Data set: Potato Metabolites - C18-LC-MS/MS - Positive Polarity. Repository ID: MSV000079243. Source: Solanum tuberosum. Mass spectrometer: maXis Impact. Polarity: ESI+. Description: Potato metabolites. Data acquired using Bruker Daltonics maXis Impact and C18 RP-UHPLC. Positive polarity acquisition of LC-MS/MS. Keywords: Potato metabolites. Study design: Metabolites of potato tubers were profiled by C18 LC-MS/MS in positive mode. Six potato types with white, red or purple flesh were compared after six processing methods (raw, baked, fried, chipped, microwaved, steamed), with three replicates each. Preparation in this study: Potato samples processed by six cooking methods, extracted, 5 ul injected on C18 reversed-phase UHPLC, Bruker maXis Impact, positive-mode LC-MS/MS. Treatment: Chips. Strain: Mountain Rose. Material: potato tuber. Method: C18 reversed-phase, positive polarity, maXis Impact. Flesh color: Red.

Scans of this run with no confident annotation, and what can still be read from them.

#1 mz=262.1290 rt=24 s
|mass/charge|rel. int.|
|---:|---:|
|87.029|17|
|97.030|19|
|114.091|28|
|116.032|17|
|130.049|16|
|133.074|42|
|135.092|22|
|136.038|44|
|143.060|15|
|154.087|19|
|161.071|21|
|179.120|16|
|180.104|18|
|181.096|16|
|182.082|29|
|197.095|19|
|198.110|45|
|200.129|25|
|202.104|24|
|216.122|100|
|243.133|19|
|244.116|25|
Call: Ion C11H20NO6+, likely [M+H]+ of C11H19NO6; structure open.

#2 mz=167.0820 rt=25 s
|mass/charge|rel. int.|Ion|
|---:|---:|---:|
|94.066|5|C6H8N+|
|95.060|29|C5H7N2+|
|96.066|7||
|108.067|4||
|109.075|6|C6H9N2+|
|121.076|100|C7H9N2+|
|122.061|5|C7H8NO+|
|122.081|20||
|123.088|8||
|139.086|14|C7H11N2O+|
|167.082|54|C8H11N2O2+ precursor|
Call: Ion C8H11N2O2+, likely [M+H]+ of C8H10N2O2; structure open. Estimated probability 0.84.

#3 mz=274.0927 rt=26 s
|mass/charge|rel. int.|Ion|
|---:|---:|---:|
|84.045|31|C4H6NO+|
|97.028|100|C5H5O2+|
|107.050|12|C7H7O+|
|109.029|23|C6H5O2+|
|114.055|66|C5H8NO2+|
|126.055|15|C6H8NO2+|
|129.066|17||
|130.049|91|C5H8NO3+|
|136.075|21|C8H10NO+|
|142.049|49|C6H8NO3+|
|147.043|12|C9H7O2+|
|154.051|29|C7H8NO3+|
|164.071|82|C9H10NO2+|
|165.103|23||
|174.056|12|C10H8NO2+|
|182.082|14|C9H12NO3+|
|192.065|77|C10H10NO3+|
|195.077|32||
|195.111|11||
|213.087|30||
|238.071|42|C11H12NO5+|
|255.099|16||
Call: Ion C11H16NO7+, likely [M+H]+ of C11H15NO7; structure open. Likely class: Carboxylic acids and derivatives. Estimated probability 0.72.
Possible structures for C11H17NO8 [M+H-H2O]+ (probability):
O=C(O)C1CCC(=O)N1CC1(O)OCC(O)C(O)C1O: 8%
N-Fructosyl pyroglutamate, O=C(O)C1CCC(=O)N1CC1(O)OC(CO)C(O)C1O: 7%
something else: 85%

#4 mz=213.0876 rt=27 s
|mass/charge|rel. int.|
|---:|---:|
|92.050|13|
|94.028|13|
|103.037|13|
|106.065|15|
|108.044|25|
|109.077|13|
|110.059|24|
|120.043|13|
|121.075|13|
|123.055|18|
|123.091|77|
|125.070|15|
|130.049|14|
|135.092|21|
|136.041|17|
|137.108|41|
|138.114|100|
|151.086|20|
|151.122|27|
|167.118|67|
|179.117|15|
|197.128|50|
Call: Low-mass fragments fit 137.108 C8H13N2+, 130.049 C5H8NO3+, 123.091 C7H11N2+, 109.077 C6H9N2+, 106.065 C7H8N+, 92.050 C6H6N+. No confident formula. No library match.

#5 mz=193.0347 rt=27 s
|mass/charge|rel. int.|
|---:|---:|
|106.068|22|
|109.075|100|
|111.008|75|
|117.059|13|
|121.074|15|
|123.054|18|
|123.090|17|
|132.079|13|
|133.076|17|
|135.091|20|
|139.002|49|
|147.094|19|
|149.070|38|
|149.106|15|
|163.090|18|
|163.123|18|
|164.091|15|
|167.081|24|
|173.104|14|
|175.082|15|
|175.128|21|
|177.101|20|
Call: Best ion formula, uncertain: C6H9O7+. Much of the strong signal is not assigned to this ion.

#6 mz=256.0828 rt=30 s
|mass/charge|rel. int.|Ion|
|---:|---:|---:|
|84.045|29|C4H6NO+|
|130.050|100|C5H8NO3+|
|145.076|18||
|173.071|8||
|219.077|12||
|220.082|5||
Call: [M+H]+ of C11H13NO6; best candidate, uncertain: ribosylnicotinic acid, O=C([O-])c1ccc[n+](C2OC(CO)C(O)C2O)c1. A better scan would help confirm this. Estimated probability 0.57.
Possible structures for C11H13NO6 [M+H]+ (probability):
ribosylnicotinic acid, O=C([O-])c1ccc[n+](C2OC(CO)C(O)C2O)c1: 57%
something else: 43%

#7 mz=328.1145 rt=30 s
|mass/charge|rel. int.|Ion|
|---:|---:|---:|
|134.060|29|C8H8NO+|
|136.039|34|C7H6NO2+|
|147.054|33|C8H7N2O+|
|148.039|32|C8H6NO2+|
|161.072|29||
|162.055|41|C9H8NO2+|
|178.051|48|C9H8NO3+|
|179.082|61|C9H11N2O2+|
|190.049|32|C10H8NO3+|
|195.075|32|C9H11N2O3+|
|199.108|30|C9H15N2O3+|
|205.061|26|C10H9N2O3+|
|206.045|45|C10H8NO4+|
|208.061|47|C10H10NO4+|
|223.071|100|C10H11N2O4+|
|225.087|27|C10H13N2O4+|
|234.040|47|C11H8NO5+|
|251.067|63|C11H11N2O5+|
|275.067|30|C13H11N2O5+|
|276.050|26||
|293.075|28|C13H13N2O6+|
|311.123|45||
Call: Ion C13H18N3O7+, likely [M+H]+ of C13H17N3O7; structure open. Estimated probability 0.89.

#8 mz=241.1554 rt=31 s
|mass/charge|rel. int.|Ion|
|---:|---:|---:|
|94.028|9|C5H4NO+|
|95.061|19|C5H7N2+|
|107.062|10||
|111.055|29|C5H7N2O+|
|121.075|19|C7H9N2+|
|122.083|28|C7H10N2+•|
|123.091|11|C7H11N2+|
|131.058|9||
|135.091|12||
|136.099|43|C8H12N2+•|
|149.070|19||
|150.115|10||
|151.123|100|C9H15N2+|
|152.127|9||
|153.102|17|C8H13N2O+|
|165.103|9|C9H13N2O+|
|167.082|9|C8H11N2O2+|
|175.122|9|C11H15N2+|
|179.082|9|C9H11N2O2+|
|185.092|13|C8H13N2O3+|
|223.109|9||
|241.155|49|C12H21N2O3+ precursor|
Call: Ion C12H21N2O3+, likely [M+H]+ of C12H20N2O3; structure open. Estimated probability 0.90.

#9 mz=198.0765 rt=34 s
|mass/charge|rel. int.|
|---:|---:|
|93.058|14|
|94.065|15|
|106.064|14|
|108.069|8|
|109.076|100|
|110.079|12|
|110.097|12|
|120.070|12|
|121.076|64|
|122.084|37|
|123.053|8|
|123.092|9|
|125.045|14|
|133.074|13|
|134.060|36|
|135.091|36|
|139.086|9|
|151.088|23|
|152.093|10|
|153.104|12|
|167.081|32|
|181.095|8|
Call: Best ion formula, uncertain: C9H12NO4+. A better scan would help confirm this. Much of the strong signal is not assigned to this ion.

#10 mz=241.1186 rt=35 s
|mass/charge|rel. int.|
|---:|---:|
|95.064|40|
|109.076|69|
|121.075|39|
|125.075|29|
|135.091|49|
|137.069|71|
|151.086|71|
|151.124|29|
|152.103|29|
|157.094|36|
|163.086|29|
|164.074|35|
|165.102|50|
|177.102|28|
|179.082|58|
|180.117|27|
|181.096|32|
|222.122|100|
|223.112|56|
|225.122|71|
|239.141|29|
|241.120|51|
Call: Precursor loses CH2O2 + H2O to 177.102, C5H8O4 to 109.076. Low-mass fragments fit 151.124 C9H15N2+, 121.075 C7H9N2+, 109.076 C6H9N2+. No confident formula. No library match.

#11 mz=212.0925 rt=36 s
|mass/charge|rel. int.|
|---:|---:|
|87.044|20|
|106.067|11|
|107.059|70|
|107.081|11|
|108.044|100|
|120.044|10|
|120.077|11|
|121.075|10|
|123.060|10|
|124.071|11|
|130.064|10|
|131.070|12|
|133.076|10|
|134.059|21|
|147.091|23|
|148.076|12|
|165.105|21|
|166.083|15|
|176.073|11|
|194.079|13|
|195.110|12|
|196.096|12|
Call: Best ion formula, uncertain: C10H14NO4+. A better scan would help confirm this.

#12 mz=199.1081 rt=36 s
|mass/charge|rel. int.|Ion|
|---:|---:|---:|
|94.056|19||
|108.067|13||
|109.076|100|C6H9N2+|
|111.057|12||
|118.065|14|C8H8N+|
|120.066|13|C4H10NO3+|
|121.076|43|C7H9N2+|
|122.061|14||
|122.082|43|C4H12NO3+|
|123.088|18||
|133.076|15|C8H9N2+|
|135.091|52||
|144.078|18||
|145.079|12||
|149.106|14||
|151.085|12|C8H11N2O+|
|153.103|14|C8H13N2O+|
|161.108|31||
|179.118|39||
|182.089|16||
|197.130|23||
|199.106|15|C9H15N2O3+ precursor|
Call: Ion C9H15N2O3+, likely [M+H]+ of C9H14N2O3; structure open. Estimated probability 0.78.
Possible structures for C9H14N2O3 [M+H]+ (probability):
2-Methyl-3-(2',3',4'-trihydroxybutyl)pyrazine, Cc1nccnc1CC(O)C(O)CO: 8%
1-(3-amino-6-methyl-2-pyridinyl)propane-1,2,3-triol, Cc1ccc(N)c(C(O)C(O)CO)n1: 4%
1-(3-amino-5-methyl-2-pyridinyl)propane-1,2,3-triol, Cc1cnc(C(O)C(O)CO)c(N)c1: 3%
something else: 85%

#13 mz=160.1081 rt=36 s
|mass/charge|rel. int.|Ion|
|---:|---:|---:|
|80.051|6||
|82.065|7|C5H8N+|
|83.051|7||
|86.057|5||
|91.053|5||
|92.050|7||
|96.084|7||
|97.077|9|C5H9N2+|
|98.086|6||
|100.076|100|C5H10NO+|
|101.060|21|C5H9O2+|
|101.078|14||
|117.048|9||
|119.062|6||
|120.017|6||
|126.075|7||
|128.070|5||
|130.071|6||
|143.064|6||
|145.076|6||
|157.079|6||
|160.108|21|C6H14N3O2+ precursor|
Call: Ion C6H14N3O2+, likely [M+H]+ of C6H13N3O2; structure open. Estimated probability 0.81.
Possible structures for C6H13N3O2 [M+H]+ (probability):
delta-guanidinovaleric acid, N=C(N)NCCCCC(=O)O: 20%
something else: 80%

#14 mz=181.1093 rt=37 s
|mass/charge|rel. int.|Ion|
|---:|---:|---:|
|77.039|5|C6H5+|
|91.055|65||
|92.055|6||
|94.065|11|C6H8N+|
|95.051|38||
|107.050|22||
|109.074|7||
|118.065|7||
|119.051|45||
|120.052|5||
|121.076|11|C7H9N2+|
|122.035|5|C5H4N3O+|
|122.060|21|C7H8NO+|
|123.044|34||
|135.055|18|C7H7N2O+|
|136.074|42||
|137.071|20|C7H9N2O+|
|139.061|20|C5H7N4O+|
|139.087|5|C7H11N2O+|
|147.054|11||
|164.082|30|C8H10N3O+|
|181.109|100|C8H13N4O+ precursor|
Call: Best ion formula, uncertain: C8H13N4O+. Estimated probability 0.89.

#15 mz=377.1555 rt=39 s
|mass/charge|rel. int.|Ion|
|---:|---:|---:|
|134.059|34|C8H8NO+|
|136.076|18|C8H10NO+|
|146.058|18||
|148.075|19|C9H10NO+|
|195.079|23||
|204.063|17||
|224.091|37|C11H14NO4+|
|242.101|17|C11H16NO5+|
|250.111|16||
|262.108|21|C14H16NO4+|
|268.081|37|C12H14NO6+|
|278.103|25|C14H16NO5+|
|280.121|27||
|282.098|52|C13H16NO6+|
|285.108|32|C12H17N2O6+|
|286.091|75|C12H16NO7+|
|288.091|21||
|296.116|16||
|306.095|29|C12H18O9+•|
|324.107|100|C15H18NO7+|
|325.111|21||
|342.118|65|C15H20NO8+|
Call: Ion C15H25N2O9+, likely [M+H]+ of C15H24N2O9; structure open. Estimated probability 0.83.
